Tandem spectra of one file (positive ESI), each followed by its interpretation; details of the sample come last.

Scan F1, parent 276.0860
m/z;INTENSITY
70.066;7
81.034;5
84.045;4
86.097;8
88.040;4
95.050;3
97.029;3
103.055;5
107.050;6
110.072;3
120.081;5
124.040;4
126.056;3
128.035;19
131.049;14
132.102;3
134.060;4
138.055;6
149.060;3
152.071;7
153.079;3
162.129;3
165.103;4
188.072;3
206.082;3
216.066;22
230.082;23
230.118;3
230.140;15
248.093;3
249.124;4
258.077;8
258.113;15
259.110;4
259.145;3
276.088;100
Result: Losses from the precursor: H2O to 258.077, CO to 248.093, CH2O2 to 230.082, C2H4O2 to 216.066. Tentative composition C14H14NO5+. A better scan would help confirm this. Estimated probability 0.87. Retention 7.6 min.

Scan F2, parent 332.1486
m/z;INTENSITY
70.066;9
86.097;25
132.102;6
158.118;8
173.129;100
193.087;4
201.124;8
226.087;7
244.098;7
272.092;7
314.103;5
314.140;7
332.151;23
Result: Tentative composition C18H22NO5+. The call may need more than this one scan. Much of the strong signal is not assigned to this ion. Retention 7.6 min.

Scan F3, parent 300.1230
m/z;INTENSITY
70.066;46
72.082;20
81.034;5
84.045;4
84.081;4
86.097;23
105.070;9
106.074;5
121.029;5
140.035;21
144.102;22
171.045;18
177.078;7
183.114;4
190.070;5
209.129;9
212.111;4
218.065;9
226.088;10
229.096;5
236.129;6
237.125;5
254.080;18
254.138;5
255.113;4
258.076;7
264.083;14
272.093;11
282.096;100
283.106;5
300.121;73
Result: Losses from the precursor: C2H4 to 272.093. Fragments with one fitting formula: 144.102 C7H14NO2+, 86.097 C5H12N+, 70.066 C4H8N+. Commonly read as 86.097 (leucine or isoleucine immonium), 70.066 (proline immonium), though other structures fit. No formula scored well. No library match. Retention 7.6 min.

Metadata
Source given for the study: cereal vinegar sediment (food)
Instrument: Q Exactive HF-X
Preparation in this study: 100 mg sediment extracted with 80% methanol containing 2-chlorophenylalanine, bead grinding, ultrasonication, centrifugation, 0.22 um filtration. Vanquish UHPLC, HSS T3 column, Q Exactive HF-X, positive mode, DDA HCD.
Extract: 80% methanol
Material: cereal vinegar sediment
Method: positive mode, HSS T3, Q Exactive HF-X
Project: LC-MS raw data for cereal vinegar sediments
